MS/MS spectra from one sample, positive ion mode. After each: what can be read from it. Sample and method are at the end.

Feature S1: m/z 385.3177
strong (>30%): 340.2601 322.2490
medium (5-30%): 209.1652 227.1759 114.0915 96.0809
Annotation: By mass alone: 114.0915 C6H12NO+, 96.0809 C6H10N+. tR 3.7 min.

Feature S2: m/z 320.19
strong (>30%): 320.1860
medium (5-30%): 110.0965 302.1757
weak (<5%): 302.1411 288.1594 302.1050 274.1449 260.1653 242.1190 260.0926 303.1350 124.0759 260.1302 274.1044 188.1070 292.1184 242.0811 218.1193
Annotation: Reads as calcium adduct ion (CaC14H33N2OCl+). (p = 0.53). tR 3.9 min.

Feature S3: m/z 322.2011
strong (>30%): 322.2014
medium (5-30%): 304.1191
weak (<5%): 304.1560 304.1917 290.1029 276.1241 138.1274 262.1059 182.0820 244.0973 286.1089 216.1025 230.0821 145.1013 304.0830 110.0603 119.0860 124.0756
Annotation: By mass alone: 145.1013 C11H13+, 138.1274 C9H16N+, 119.0860 C9H11+, 110.0603 C6H8NO+. tR 3.9 min.

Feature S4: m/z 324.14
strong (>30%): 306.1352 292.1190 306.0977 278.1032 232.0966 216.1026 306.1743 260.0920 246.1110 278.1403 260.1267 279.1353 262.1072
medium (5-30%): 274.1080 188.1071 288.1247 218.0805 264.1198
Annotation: Unassigned. tR 3.7 min.

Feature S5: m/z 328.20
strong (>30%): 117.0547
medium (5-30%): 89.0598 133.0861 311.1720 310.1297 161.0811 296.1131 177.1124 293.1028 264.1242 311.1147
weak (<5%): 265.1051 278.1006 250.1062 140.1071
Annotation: By mass alone: 133.0861 C6H13O3+, 117.0547 C5H9O3+, 89.0598 C4H9O2+. Commonly read as 89.0598 (polyethylene glycol unit), though other structures fit. tR 3.7 min.

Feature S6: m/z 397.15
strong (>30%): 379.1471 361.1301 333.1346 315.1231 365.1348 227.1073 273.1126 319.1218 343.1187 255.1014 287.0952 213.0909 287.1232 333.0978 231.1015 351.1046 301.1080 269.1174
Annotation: No confident match or formula. tR 3.7 min.

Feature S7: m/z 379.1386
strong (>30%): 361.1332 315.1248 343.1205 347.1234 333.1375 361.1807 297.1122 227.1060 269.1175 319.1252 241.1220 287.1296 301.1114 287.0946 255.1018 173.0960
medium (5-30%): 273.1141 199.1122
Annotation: Not annotated. tR 3.8 min.

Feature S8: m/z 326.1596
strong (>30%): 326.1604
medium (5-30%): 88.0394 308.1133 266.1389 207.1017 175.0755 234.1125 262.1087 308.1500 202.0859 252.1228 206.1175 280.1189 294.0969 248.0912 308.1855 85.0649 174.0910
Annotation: By mass alone: 88.0394 C3H6NO2+, 85.0649 C5H9O+. tR 3.7 min.

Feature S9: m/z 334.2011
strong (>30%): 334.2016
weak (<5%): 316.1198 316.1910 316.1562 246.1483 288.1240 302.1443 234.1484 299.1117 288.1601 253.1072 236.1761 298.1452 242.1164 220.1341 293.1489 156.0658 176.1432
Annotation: By mass alone: 156.0658 C7H10NO3+. tR 3.8 min.

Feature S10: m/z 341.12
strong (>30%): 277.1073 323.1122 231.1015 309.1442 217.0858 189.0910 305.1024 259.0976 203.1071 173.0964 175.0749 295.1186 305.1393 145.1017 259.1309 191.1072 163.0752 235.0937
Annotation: Reads as calcium adduct ion (CaC14H25N2O3S+). (p = 0.59). tR 3.8 min.

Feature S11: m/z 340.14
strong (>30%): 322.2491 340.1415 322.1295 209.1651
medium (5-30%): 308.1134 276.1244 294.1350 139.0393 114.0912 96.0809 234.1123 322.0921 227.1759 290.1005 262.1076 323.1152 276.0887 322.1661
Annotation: By mass alone: 139.0393 C7H7O3+, 96.0809 C6H10N+. tR 3.7 min.

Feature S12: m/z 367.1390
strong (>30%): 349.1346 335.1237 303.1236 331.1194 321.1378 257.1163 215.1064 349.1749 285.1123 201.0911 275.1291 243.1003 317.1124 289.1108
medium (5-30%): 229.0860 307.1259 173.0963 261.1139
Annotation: Unknown. tR 3.8 min.

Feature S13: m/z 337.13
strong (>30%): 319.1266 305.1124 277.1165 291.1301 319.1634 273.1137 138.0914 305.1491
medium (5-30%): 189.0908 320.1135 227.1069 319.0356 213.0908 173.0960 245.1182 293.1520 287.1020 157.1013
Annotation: By mass alone: 138.0914 C8H12NO+. tR 3.7 min.

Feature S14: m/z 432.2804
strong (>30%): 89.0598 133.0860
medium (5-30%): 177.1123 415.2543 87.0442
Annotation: By mass alone: 133.0860 C6H13O3+, 89.0598 C4H9O2+, 87.0442 C4H7O2+. Commonly read as 133.0860 (polyethylene glycol unit), 89.0598 (polyethylene glycol unit), though other structures fit. tR 3.8 min.

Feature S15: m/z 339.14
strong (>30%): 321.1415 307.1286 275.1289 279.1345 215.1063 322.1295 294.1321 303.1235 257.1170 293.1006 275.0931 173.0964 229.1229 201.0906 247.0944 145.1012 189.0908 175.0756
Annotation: By mass alone: 145.1012 C11H13+. tR 3.9 min.

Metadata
Source given for the study: environmental samples
Instrument: Q Exactive
Preparation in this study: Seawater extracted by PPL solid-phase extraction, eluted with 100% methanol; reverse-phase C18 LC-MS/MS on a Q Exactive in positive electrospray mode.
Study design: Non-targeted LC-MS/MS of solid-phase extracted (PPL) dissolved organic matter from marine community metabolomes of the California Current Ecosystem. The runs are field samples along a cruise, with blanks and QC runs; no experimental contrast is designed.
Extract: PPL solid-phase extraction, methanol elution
Material: seawater dissolved organic matter
Latitude and longitude as deposited: 34.85 N, 121.40 W
Method: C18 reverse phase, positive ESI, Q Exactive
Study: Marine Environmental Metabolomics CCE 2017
